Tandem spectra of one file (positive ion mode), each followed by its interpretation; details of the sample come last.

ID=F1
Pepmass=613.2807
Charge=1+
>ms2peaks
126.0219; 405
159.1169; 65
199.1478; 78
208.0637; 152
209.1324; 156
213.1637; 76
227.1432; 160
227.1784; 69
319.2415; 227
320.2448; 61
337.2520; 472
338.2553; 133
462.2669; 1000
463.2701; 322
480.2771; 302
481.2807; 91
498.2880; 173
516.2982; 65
Tentatively 3-Sulfocholyltaurine, CC(CCC(=O)NCCS(=O)(=O)O)C1CCC2C3C(O)CC4CC(OS(=O)(=O)O)CCC4(C)C3CC(O)C12C or a related isomer (C26H45NO10S2, [M+NH4]+). Likely class: Steroids and steroid derivatives. Confidence 0.52. Retention time: 3.1 min.
Candidates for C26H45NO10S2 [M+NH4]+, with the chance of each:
3-Sulfocholyltaurine, CC(CCC(=O)NCCS(=O)(=O)O)C1CCC2C3C(O)CC4CC(OS(=O)(=O)O)CCC4(C)C3CC(O)C12C 28%
CC(CCC(=O)NCCS(=O)(=O)O)C1CCC2C3C(OS(=O)(=O)O)CC4CC(O)CCC4(C)C3CC(O)C12C 14%
CC(CCC(=O)NCCS(=O)(=O)O)C1CCC2C3C(O)CC4CC(O)CCC4(C)C3CC(OS(=O)(=O)O)C12C (in silico) 3%
other 55%
Peak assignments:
m/z 516.2982 C26H46NO7S+ (H3NO3S lost)
m/z 480.2771 C22H42NO10+
m/z 462.2669 C22H40NO9+
m/z 227.1784 C17H23+
m/z 227.1432 C16H19O+
m/z 213.1637 C16H21+
m/z 208.0637 C7H14NO4S+
m/z 199.1478 C15H19+
m/z 159.1169 C12H15+
m/z 126.0219 C2H8NO3S+

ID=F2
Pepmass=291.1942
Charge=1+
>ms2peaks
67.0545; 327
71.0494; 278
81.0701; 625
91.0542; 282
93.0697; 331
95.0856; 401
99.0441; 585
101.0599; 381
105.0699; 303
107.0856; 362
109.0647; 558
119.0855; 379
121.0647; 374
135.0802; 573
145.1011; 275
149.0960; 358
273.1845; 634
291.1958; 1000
Losses from the precursor: H2O to 273.1845. Small ions: 145.1011 C11H13+, 119.0855 C9H11+, 107.0856 C8H11+, 105.0699 C8H9+, 95.0856 C7H11+, 93.0697 C7H9+, 91.0542 C7H7+, 81.0701 C6H9+, 67.0545 C5H7+. Retention time: 2.9 min.

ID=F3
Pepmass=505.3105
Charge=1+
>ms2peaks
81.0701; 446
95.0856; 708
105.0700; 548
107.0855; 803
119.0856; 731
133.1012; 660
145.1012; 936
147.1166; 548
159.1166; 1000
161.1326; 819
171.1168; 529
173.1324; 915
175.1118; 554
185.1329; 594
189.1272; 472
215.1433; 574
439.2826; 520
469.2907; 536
Losses from the precursor: 2 H2O to 469.2907. Small ions: 173.1324 C13H17+, 171.1168 C13H15+, 161.1326 C12H17+, 159.1166 C12H15+, 147.1166 C11H15+, 145.1012 C11H13+, 133.1012 C10H13+, 119.0856 C9H11+, 107.0855 C8H11+, 105.0700 C8H9+, 95.0856 C7H11+, 81.0701 C6H9+. Tentative formulas, best first: C24H45N2O9+, score 0.14. Retention time: 3.3 min.

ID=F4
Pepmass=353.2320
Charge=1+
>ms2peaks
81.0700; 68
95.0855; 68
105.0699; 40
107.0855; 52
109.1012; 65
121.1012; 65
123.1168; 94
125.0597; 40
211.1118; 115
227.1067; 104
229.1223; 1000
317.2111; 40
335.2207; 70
Ion formula C20H33O5+; adduct and structure open. A better scan would help confirm this. Some main peaks are unassigned, so the spectrum may be mixed. Retention time: 3.1 min.

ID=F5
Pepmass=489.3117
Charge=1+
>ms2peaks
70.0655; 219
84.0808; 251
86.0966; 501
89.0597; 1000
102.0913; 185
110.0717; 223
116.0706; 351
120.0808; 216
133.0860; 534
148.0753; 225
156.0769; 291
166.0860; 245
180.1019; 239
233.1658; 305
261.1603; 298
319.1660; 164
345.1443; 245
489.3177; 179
Small ions: 120.0808 C8H10N+, 116.0706 C5H10NO2+, 89.0597 C4H9O2+, 86.0966 C5H12N+, 84.0808 C5H10N+, 70.0655 C4H8N+. Retention time: 3.0 min.

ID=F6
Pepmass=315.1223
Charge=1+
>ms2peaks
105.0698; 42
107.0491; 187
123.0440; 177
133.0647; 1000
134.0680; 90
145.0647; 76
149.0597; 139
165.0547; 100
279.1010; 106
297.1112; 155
Tentatively 6-Hydroxyenterolactone, O=C1OCC(Cc2cccc(O)c2)C1Cc1cc(O)ccc1O or a related isomer (C18H18O5, [M+H]+). Likely class: Furanoid lignans. Confidence 0.52. Retention time: 3.1 min.
Candidates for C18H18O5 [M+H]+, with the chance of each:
5-Hydroxyenterolactone, O=C1OCC(Cc2cccc(O)c2)C1Cc1cc(O)cc(O)c1 26%
4'-Hydroxyenterolactone, O=C1OCC(Cc2ccc(O)c(O)c2)C1Cc1cccc(O)c1 10%
4-Hydroxyenterolactone, O=C1OCC(Cc2cccc(O)c2)C1Cc1ccc(O)c(O)c1 8%
6'-Hydroxyenterolactone, O=C1OCC(Cc2cc(O)ccc2O)C1Cc1cccc(O)c1 4%
6-Hydroxyenterolactone, O=C1OCC(Cc2cccc(O)c2)C1Cc1cc(O)ccc1O 4%
other 48%
Peak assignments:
m/z 297.1112 C18H17O4+ (H2O lost)
m/z 279.1010 C18H15O3+ (2 H2O lost)
m/z 165.0547 C9H9O3+
m/z 149.0597 C9H9O2+
m/z 145.0647 C10H9O+
m/z 133.0647 C9H9O+
m/z 123.0440 C7H7O2+
m/z 107.0491 C7H7O+
m/z 105.0698 C8H9+

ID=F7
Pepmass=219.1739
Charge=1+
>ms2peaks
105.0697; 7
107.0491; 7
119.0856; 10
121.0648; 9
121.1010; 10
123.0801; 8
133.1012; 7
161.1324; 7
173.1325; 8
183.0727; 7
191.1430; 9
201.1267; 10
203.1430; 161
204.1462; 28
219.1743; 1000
Ion C15H23O+, likely [M+H]+ of C15H22O; structure open. Confidence 0.90. Retention time: 3.1 min.
Candidates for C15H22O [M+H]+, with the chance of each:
3,5-Di-tert-butylbenzaldehyde, CC(C)(C)c1cc(C=O)cc(C(C)(C)C)c1 27%
other 73%
Peak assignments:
m/z 219.1743 C15H23O+ (precursor)
m/z 203.1430 C14H19O+ (CH4 lost)
m/z 191.1430 C13H19O+ (C2H4 lost)
m/z 173.1325 C13H17+ (C2H6O lost)
m/z 161.1324 C12H17+ (C3H6O lost)
m/z 133.1012 C10H13+ (C5H10O lost)
m/z 123.0801 C8H11O+ (C7H12 lost)
m/z 121.0648 C8H9O+ (C7H14 lost)
m/z 119.0856 C9H11+
m/z 107.0491 C7H7O+
m/z 105.0697 C8H9+

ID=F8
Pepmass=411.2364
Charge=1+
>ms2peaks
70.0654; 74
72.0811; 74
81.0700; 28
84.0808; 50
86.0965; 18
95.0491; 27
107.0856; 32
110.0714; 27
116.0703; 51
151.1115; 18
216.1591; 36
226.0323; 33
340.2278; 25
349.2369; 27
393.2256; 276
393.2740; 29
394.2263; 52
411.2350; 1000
Losses from the precursor: H2O to 393.2256. Small ions: 116.0703 C5H10NO2+, 107.0856 C8H11+, 86.0965 C5H12N+, 84.0808 C5H10N+, 81.0700 C6H9+, 72.0811 C4H10N+, 70.0654 C4H8N+. Retention time: 2.9 min.

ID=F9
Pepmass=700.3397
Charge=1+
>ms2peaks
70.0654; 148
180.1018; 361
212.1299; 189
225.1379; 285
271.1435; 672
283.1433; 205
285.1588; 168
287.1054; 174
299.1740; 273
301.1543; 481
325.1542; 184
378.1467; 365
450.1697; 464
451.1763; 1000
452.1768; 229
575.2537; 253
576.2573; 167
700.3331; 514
Small ions: 70.0654 C4H8N+. Retention time: 3.2 min.

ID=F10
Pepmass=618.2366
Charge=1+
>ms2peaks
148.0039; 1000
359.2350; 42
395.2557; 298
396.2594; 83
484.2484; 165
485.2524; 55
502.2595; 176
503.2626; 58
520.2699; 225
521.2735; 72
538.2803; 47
Tentatively 3-Sulfocholyltaurine, CC(CCC(=O)NCCS(=O)(=O)O)C1CCC2C3C(O)CC4CC(OS(=O)(=O)O)CCC4(C)C3CC(O)C12C or a related isomer (C26H45NO10S2, [M+Na]+). Likely class: Steroids and steroid derivatives. Confidence 0.52. Retention time: 3.1 min.
Candidates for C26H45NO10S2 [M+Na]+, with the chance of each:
3-Sulfocholyltaurine, CC(CCC(=O)NCCS(=O)(=O)O)C1CCC2C3C(O)CC4CC(OS(=O)(=O)O)CCC4(C)C3CC(O)C12C 14%
CC(CCC(=O)NCCS(=O)(=O)O)C1CCC2C3C(OS(=O)(=O)O)CC4CC(O)CCC4(C)C3CC(O)C12C 9%
CC(CCC(=O)NCCS(=O)(=O)O)C1CCC2C3C(OS(=O)(=O)O)C(O)C4CC(O)CCC4(C)C3CCC12C 7%
other 70%
Peak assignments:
m/z 538.2803 C26H45NNaO7S+ (SO3 lost)
m/z 520.2699 C26H43NNaO6S+ (H2O4S lost)

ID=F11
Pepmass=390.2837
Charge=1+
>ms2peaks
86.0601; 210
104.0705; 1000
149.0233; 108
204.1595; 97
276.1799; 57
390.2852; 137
Tentative formulas, best first: C20H40NO6+, score 0.54. If C20H40NO6+: main product ions: 276.1799 C13H26NO5+, 204.1595 C10H22NO3+, 149.0233 C8H5O3+. Retention time: 3.2 min.

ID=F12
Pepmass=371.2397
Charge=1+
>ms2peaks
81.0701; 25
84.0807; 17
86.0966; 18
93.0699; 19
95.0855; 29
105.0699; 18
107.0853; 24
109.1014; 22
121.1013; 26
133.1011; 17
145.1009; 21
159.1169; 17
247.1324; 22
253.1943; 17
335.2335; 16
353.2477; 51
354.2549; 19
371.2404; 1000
Small ions: 159.1169 C12H15+, 145.1009 C11H13+, 133.1011 C10H13+, 109.1014 C8H13+, 107.0853 C8H11+, 105.0699 C8H9+, 95.0855 C7H11+, 93.0699 C7H9+, 86.0966 C5H12N+, 84.0807 C5H10N+, 81.0701 C6H9+. Retention time: 3.0 min.

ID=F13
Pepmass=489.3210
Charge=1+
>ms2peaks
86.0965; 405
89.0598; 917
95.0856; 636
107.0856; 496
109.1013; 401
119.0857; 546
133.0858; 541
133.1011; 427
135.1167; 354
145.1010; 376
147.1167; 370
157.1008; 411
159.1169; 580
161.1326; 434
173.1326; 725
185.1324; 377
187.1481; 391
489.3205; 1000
Small ions: 173.1326 C13H17+, 161.1326 C12H17+, 159.1169 C12H15+, 157.1008 C12H13+, 147.1167 C11H15+, 145.1010 C11H13+, 135.1167 C10H15+, 133.1011 C10H13+, 119.0857 C9H11+, 109.1013 C8H13+, 107.0856 C8H11+, 95.0856 C7H11+, 89.0598 C4H9O2+, 86.0965 C5H12N+. Retention time: 3.3 min.

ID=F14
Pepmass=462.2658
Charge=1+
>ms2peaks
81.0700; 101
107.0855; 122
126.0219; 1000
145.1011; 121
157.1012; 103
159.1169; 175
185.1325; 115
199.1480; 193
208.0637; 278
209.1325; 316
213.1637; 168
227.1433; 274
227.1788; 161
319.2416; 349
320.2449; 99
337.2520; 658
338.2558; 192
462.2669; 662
Tentative composition C26H40NO4S+. Confidence 0.64. Retention time: 3.1 min.
Peak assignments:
m/z 462.2669 C26H40NO4S+ (precursor)
m/z 337.2520 C24H33O+
m/z 319.2416 C24H31+
m/z 227.1788 C17H23+
m/z 227.1433 C16H19O+
m/z 213.1637 C16H21+
m/z 209.1325 C16H17+
m/z 208.0637 C7H14NO4S+
m/z 199.1480 C15H19+
m/z 185.1325 C14H17+
m/z 159.1169 C12H15+
m/z 157.1012 C12H13+
m/z 145.1011 C11H13+
m/z 126.0219 C2H8NO3S+
m/z 107.0855 C8H11+
m/z 81.0700 C6H9+

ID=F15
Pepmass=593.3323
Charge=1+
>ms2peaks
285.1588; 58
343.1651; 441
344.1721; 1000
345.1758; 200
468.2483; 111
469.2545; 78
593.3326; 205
Ion C33H45N4O6+, likely [M+H]+ of C33H44N4O6; structure open. Likely class: Tetrapyrroles and derivatives. Confidence 0.74. Retention time: 3.2 min.
Candidates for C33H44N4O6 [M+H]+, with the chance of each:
CCC1=C(C)C(Cc2[nH]c(C=C3N=C(CC4NC(=O)C(C)C4CC)C(C)=C3CCC(=O)O)c(CCC(=O)O)c2C)NC1=O (in silico) 16%
other 84%
Peak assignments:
m/z 593.3326 C33H45N4O6+ (precursor)
m/z 468.2483 C26H34N3O5+
m/z 344.1721 C19H24N2O4+•
m/z 343.1651 C19H23N2O4+
m/z 285.1588 C17H21N2O2+

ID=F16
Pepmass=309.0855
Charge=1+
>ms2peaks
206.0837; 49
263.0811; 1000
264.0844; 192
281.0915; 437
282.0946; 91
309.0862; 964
Likely Flazin, O=C(O)c1cc2c([nH]c3ccccc32)c(-c2ccc(CO)o2)n1 (C17H12N2O4, [M+H]+). Confidence 0.75. Retention time: 3.2 min.
Candidates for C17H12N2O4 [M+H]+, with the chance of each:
Flazin, O=C(O)c1cc2c([nH]c3ccccc32)c(-c2ccc(CO)o2)n1 75%
other 25%
Peak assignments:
m/z 309.0862 C17H13N2O4+ (precursor)
m/z 281.0915 C16H13N2O3+ (CO lost)
m/z 263.0811 C16H11N2O2+ (CH2O2 lost)

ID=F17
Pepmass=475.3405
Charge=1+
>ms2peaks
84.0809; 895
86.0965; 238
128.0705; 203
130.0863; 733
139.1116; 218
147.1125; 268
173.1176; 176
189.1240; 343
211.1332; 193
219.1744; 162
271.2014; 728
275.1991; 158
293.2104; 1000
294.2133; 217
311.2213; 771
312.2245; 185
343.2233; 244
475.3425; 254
Small ions: 147.1125 C6H15N2O2+, 86.0965 C5H12N+, 84.0809 C5H10N+. Retention time: 3.0 min.

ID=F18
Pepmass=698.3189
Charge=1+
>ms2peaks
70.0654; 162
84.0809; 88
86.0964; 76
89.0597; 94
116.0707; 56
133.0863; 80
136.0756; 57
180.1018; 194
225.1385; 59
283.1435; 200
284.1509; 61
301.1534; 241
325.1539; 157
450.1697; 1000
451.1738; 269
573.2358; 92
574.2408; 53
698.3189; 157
Ion C35H48N5O8S+, likely [M+H]+ of C35H47N5O8S; structure open. A better scan would help confirm this. Confidence 0.77. Retention time: 3.2 min.
Peak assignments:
m/z 698.3189 C35H48N5O8S+ (precursor)
m/z 573.2358 C28H37N4O7S+
m/z 450.1697 C21H28N3O6S+
m/z 180.1018 C10H14NO2+
m/z 136.0756 C8H10NO+
m/z 116.0707 C5H10NO2+
m/z 86.0964 C5H12N+
m/z 84.0809 C5H10N+
m/z 70.0654 C4H8N+

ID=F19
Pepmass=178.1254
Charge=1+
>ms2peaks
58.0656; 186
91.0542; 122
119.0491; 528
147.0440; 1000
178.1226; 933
Ion C11H16NO+, likely [M+H]+ of C11H15NO; structure open. Retention time: 3.3 min.

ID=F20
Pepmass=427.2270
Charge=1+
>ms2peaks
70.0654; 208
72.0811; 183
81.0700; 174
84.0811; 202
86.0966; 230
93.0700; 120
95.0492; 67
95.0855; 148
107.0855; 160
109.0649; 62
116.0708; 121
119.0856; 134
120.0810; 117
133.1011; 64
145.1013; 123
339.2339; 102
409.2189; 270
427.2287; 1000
Losses from the precursor: H2O to 409.2189. Tentative formulas, best first: C17H35N2O10+, score 0.60. Top candidate: [M+H]+ of C17H34N2O10. If C17H35N2O10+: main product ions: 409.2189 C17H33N2O9+, 145.1013 C11H13+, 133.1011 C10H13+, 120.0810 C8H10N+, 119.0856 C9H11+, 116.0708 C5H10NO2+, 109.0649 C7H9O+, 107.0855 C8H11+, 95.0855 C7H11+, 95.0492 C6H7O+, 93.0700 C7H9+, 86.0966 C5H12N+, 84.0811 C5H10N+, 81.0700 C6H9+, 72.0811 C4H10N+, 70.0654 C4H8N+. Retention time: 3.0 min.

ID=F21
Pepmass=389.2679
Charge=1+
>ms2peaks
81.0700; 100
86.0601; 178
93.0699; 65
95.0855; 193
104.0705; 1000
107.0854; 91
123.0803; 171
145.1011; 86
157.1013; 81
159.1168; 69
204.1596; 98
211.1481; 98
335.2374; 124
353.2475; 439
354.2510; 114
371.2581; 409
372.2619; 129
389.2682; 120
Tentative composition C24H37O4+. Retention time: 3.1 min.

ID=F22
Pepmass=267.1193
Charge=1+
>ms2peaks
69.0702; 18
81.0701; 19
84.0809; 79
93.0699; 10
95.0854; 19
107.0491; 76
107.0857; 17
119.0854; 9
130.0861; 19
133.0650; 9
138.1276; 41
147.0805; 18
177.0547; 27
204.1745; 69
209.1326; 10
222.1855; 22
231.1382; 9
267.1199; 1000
Small ions: 107.0857 C8H11+, 95.0854 C7H11+, 93.0699 C7H9+, 81.0701 C6H9+, 69.0702 C5H9+. Retention time: 3.0 min.

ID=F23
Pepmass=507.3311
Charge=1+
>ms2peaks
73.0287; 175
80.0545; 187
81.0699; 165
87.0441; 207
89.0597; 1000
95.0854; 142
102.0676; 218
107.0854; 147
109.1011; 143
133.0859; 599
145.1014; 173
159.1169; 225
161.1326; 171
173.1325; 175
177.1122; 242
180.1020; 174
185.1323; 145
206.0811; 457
Small ions: 173.1325 C13H17+, 161.1326 C12H17+, 159.1169 C12H15+, 145.1014 C11H13+, 109.1011 C8H13+, 107.0854 C8H11+, 95.0854 C7H11+, 89.0597 C4H9O2+, 87.0441 C4H7O2+, 81.0699 C6H9+, 73.0287 C3H5O2+. Retention time: 3.3 min.

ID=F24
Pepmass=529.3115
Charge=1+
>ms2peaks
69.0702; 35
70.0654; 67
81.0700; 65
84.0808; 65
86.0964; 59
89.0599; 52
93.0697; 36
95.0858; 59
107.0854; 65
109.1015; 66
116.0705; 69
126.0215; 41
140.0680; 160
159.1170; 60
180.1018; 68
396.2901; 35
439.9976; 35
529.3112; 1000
Small ions: 159.1170 C12H15+, 116.0705 C5H10NO2+, 109.1015 C8H13+, 107.0854 C8H11+, 95.0858 C7H11+, 93.0697 C7H9+, 89.0599 C4H9O2+, 86.0964 C5H12N+, 84.0808 C5H10N+, 81.0700 C6H9+, 70.0654 C4H8N+, 69.0702 C5H9+. Retention time: 3.3 min.

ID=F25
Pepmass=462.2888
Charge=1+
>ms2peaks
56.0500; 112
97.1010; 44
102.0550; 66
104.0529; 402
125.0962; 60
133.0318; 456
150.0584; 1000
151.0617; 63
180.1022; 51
Tentative composition C23H44NO6S+. Confidence 0.72. Retention time: 3.0 min.
Peak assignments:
m/z 180.1022 C10H14NO2+
m/z 150.0584 C5H12NO2S+
m/z 133.0318 C5H9O2S+
m/z 125.0962 C8H13O+
m/z 104.0529 C4H10NS+
m/z 102.0550 C4H8NO2+
m/z 97.1010 C7H13+
m/z 56.0500 C3H6N+

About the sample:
Source: Mus musculus
Instrument: Q Exactive
Preparation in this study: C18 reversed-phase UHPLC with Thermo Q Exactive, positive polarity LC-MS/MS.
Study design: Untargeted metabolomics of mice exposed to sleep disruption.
Strain: C57BL/6N
Treatment: sleep disruption (group not specified)
Method: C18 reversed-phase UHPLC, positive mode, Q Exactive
Project: ONR MouseStudy
Accession: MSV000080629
